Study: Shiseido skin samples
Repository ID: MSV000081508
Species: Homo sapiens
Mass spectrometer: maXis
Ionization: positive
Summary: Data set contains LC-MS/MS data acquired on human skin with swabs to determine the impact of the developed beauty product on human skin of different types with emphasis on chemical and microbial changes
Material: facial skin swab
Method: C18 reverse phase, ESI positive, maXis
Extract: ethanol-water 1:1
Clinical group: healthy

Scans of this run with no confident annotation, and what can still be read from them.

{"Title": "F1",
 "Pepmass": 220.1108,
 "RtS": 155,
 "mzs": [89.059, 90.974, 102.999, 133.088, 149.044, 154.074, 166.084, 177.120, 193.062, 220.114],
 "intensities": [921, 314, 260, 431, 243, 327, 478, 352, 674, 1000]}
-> Low-mass fragments fit 89.059 C4H9O2+. Commonly read as 89.059 (polyethylene glycol unit), though other structures fit. No confident formula. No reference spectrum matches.

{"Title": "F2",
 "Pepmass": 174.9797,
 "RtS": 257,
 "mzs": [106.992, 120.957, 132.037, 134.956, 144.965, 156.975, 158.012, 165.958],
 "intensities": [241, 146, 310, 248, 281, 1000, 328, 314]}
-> Likely inorganic or metal-containing ion. A better scan would help confirm this. (p = 0.63)

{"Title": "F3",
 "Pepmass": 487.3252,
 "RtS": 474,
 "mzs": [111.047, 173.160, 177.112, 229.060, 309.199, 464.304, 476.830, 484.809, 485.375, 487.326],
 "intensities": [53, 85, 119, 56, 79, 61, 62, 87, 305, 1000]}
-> No confident formula. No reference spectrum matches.

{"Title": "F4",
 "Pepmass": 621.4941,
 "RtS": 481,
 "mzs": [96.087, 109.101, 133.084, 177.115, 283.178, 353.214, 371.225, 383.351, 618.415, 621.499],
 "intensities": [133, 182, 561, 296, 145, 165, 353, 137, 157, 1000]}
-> Best ion formula, uncertain: C34H69O9+.

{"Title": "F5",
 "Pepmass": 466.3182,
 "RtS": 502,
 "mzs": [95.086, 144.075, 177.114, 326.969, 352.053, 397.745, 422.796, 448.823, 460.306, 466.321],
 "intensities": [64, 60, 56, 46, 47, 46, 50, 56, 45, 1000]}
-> Low-mass fragments fit 144.075 C5H10N3O2+, 95.086 C7H11+. No confident formula. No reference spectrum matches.

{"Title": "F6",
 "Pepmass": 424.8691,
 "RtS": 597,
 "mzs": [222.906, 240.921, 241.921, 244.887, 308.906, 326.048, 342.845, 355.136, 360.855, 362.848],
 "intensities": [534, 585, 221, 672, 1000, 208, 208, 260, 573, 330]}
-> Losses from the precursor: CH2O2 + H2O to 360.855. No confident formula. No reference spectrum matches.
